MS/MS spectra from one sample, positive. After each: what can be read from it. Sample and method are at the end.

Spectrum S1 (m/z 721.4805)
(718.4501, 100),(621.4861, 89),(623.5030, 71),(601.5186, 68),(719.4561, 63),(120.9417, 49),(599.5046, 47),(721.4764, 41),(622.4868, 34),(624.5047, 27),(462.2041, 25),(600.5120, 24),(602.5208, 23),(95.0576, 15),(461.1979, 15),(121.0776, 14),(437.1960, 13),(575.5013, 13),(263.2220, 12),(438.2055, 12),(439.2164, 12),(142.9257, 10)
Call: Assigned ions: 623.5030 C39H68NaO4+, 601.5186 C37H70NaO4+, 263.2220 C14H31O4+. Tentative composition C39H71NaO8P+. It comes off at 461 s.

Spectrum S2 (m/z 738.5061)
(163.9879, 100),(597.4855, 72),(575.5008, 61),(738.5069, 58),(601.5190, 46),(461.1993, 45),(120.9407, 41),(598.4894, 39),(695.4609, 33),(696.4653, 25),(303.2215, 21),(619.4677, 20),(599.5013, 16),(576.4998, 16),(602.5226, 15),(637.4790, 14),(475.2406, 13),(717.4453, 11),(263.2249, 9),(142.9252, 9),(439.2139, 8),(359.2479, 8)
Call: Likely the lipid PE 34:2 (C39H74NO8P, [M+Na]+). Another ion of the same compound would help confirm this. Confidence 0.79. It comes off at 425 s.

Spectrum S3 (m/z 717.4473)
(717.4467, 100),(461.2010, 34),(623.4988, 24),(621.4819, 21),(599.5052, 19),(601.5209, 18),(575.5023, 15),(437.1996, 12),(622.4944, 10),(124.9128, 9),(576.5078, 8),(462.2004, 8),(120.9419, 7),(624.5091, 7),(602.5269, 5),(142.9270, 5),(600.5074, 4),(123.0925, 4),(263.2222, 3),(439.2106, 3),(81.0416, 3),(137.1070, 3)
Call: Tentative composition C39H67NaO8P+. This scan alone may not settle the call. It comes off at 463 s.

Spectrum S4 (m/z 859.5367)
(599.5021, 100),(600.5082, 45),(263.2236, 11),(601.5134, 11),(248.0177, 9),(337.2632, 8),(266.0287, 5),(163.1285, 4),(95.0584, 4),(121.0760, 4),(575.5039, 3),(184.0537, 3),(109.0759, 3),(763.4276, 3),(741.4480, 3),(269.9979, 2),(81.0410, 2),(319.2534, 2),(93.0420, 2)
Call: Tentative composition C45H80O13P+. This scan alone may not settle the call. Confidence 0.73. It comes off at 404 s.

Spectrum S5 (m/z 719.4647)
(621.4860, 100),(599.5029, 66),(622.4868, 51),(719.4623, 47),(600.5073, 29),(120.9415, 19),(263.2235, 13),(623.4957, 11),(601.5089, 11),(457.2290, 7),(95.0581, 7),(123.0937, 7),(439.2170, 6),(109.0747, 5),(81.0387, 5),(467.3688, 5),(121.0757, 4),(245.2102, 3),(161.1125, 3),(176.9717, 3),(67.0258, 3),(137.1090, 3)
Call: Assigned ions: 621.4860 C39H66NaO4+, 599.5029 C37H68NaO4+, 467.3688 C26H52NaO5+. Tentatively the lipid PA 36:4 (C39H69O8P, [M+Na]+). Confidence 0.51. It comes off at 372 s.

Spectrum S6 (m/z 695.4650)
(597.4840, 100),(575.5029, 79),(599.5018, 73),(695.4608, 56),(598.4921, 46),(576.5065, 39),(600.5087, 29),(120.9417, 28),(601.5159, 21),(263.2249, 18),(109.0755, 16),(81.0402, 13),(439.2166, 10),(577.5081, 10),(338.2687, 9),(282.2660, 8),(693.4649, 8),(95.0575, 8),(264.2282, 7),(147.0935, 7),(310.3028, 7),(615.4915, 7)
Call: Likely the lipid PA 34:2 (C37H69O8P, [M+Na]+). This scan alone may not settle the call. Confidence 0.81. It comes off at 453 s.

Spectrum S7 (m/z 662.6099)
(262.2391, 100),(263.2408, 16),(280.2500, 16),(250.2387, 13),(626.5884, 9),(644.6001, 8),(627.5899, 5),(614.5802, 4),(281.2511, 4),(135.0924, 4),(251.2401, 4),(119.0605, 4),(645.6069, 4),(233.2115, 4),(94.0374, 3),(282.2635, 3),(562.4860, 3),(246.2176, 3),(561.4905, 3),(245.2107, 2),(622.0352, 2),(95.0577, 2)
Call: Fragments: 644.6001 C42H78NO3+, 626.5884 C42H76NO2+. Tentative composition C42H80NO4+. It comes off at 426 s.

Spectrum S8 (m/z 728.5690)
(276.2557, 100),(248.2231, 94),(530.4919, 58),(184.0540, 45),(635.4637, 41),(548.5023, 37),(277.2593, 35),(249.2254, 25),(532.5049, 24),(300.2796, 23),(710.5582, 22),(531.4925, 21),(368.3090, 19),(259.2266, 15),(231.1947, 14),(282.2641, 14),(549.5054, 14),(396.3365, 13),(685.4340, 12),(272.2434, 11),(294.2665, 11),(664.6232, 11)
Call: Fragments: 548.5023 C35H66NO3+, 530.4919 C35H64NO2+, 248.2231 C13H30NO3+. Tentative composition C41H78NO9+. It comes off at 427 s.

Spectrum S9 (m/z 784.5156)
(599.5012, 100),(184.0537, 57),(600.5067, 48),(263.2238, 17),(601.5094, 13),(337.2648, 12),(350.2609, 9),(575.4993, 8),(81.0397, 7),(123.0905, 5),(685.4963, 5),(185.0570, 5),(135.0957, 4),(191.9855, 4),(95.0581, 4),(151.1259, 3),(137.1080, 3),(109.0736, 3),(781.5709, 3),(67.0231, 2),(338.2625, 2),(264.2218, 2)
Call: Likely the lipid PS 34:1 (C40H76NO10P, [M+Na]+). Another ion of the same compound would help confirm this. Confidence 0.80. It comes off at 377 s.

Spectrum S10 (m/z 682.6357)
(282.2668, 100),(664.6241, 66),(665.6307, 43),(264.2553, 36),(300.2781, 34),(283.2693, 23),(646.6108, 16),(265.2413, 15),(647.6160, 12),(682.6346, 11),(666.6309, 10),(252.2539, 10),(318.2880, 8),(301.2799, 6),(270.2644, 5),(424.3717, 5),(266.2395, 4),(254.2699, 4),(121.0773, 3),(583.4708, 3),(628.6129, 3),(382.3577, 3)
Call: Fragment formulas: 664.6241 C42H82NO4+, 646.6108 C42H80NO3+. Tentative composition C42H84NO5+. Much of the strong signal is not assigned to this ion. It comes off at 423 s.

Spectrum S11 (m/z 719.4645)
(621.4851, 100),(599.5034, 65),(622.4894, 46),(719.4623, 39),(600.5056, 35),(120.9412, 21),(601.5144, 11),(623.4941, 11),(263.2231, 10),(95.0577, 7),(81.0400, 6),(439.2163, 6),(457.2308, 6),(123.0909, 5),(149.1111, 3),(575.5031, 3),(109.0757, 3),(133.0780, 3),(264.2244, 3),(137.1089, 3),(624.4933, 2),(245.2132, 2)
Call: Peaks explained: 621.4851 C39H66NaO4+, 599.5034 C37H68NaO4+, 457.2308 C21H39NaO7P+, 263.2231 C14H31O4+. Tentatively the lipid PA 36:4 (C39H69O8P, [M+Na]+). Confidence 0.51. It comes off at 405 s.

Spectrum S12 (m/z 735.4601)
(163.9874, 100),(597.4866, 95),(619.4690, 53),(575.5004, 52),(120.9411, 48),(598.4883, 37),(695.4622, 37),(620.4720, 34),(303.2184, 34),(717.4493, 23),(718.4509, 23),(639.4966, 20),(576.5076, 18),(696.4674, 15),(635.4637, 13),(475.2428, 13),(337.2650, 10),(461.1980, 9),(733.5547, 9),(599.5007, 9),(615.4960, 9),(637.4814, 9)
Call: Tentative composition C39H69NaO9P+. This scan alone may not settle the call. Confidence 0.74. It comes off at 419 s.

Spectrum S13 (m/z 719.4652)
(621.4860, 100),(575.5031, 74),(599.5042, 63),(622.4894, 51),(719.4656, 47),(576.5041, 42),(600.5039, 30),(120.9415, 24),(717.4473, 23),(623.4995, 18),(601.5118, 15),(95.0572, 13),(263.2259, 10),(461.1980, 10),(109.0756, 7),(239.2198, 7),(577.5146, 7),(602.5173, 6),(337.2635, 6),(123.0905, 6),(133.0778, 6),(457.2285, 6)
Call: Likely the lipid PA 36:4 (C39H69O8P, [M+Na]+). This scan alone may not settle the call. Confidence 0.77. It comes off at 448 s.

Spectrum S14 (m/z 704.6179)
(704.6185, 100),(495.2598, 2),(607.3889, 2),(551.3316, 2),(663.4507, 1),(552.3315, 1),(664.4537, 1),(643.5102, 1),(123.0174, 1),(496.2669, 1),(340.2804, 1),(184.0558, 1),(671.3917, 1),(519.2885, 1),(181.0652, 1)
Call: Tentative composition C42H83NNaO5+. Another ion of the same compound would help confirm this. It comes off at 438 s.

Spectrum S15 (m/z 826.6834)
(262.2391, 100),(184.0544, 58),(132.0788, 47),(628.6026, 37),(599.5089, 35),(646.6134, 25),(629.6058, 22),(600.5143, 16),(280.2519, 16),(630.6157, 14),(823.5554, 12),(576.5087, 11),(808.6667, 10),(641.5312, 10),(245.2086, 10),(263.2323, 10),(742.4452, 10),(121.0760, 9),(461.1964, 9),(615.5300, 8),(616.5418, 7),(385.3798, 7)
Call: No confident match or formula. It comes off at 401 s.

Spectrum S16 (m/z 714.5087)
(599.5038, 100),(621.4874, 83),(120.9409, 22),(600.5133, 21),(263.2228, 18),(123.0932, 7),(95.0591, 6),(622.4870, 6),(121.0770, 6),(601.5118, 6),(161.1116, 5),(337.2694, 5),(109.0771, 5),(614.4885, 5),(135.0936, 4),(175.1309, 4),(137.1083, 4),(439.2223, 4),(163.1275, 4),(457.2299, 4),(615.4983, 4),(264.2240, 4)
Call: Tentative composition C39H73NO8P+. This scan alone may not settle the call. Confidence 0.76. It comes off at 387 s.

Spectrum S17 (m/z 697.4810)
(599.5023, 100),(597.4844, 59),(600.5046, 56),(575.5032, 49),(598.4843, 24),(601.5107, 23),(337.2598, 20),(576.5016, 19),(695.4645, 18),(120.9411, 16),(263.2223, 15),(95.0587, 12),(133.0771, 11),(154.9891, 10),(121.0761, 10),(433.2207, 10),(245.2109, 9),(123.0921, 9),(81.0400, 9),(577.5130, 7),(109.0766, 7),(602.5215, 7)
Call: Peaks explained: 599.5023 C39H67O4+, 575.5032 C37H67O4+, 263.2223 C14H31O4+, 245.2109 C14H29O3+, 154.9891 C6H4O3P+. Ion C39H70O8P+, likely [M+H]+ of C39H69O8P; structure open. It comes off at 448 s.

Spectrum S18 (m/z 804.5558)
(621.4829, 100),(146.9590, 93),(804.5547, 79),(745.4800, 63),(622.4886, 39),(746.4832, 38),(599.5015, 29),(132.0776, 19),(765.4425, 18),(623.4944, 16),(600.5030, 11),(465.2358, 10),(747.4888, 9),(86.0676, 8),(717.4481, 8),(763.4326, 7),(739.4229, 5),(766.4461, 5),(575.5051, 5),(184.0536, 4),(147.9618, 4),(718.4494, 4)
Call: Tentative composition C44H80NNaO8P+. Another ion of the same compound would help confirm this. Confidence 0.51. It comes off at 472 s.

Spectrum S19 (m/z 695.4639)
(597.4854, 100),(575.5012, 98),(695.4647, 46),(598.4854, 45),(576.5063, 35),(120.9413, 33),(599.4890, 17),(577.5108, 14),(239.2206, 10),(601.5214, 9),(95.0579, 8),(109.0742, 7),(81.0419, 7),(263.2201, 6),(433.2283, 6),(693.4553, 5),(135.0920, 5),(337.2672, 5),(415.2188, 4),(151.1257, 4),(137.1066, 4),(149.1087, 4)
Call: Fragments: 597.4854 C37H66NaO4+, 575.5012 C35H68NaO4+. Likely the lipid PA 34:2 (C37H69O8P, [M+Na]+). Confidence 0.90. It comes off at 495 s.

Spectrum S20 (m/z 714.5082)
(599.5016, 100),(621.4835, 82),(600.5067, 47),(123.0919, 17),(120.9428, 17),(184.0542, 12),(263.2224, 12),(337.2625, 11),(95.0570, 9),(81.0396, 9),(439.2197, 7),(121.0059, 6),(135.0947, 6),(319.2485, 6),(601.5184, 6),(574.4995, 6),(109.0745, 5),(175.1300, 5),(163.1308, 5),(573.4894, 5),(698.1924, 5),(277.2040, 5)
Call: Tentative composition C39H73NO8P+. This scan alone may not settle the call. Confidence 0.76. It comes off at 351 s.

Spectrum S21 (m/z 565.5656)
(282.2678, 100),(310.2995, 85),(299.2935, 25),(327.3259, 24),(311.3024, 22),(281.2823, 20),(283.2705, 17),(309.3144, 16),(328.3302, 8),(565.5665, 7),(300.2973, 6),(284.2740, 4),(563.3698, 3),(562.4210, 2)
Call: Ranked ion formulas (unconfirmed): C36H73N2O2+ (score 0.19, explains 57%). It comes off at 445 s.

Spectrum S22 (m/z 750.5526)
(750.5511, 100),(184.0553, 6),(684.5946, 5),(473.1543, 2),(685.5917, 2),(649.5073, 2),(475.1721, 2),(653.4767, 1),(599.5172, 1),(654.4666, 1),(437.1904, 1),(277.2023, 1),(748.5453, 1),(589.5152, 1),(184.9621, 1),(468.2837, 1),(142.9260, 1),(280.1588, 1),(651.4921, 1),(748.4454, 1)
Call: Tentative composition C43H76NO9+. This scan alone may not settle the call. It comes off at 427 s.

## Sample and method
Source: Ramaria claviramulata
Acquired on: impact HD
Study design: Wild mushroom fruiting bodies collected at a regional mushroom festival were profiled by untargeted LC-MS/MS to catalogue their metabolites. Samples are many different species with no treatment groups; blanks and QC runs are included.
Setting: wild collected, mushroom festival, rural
Extract: methanol
Material: mushroom fruiting body tissue
Study: Mount Pisgah Mushrooms 2019 Samples
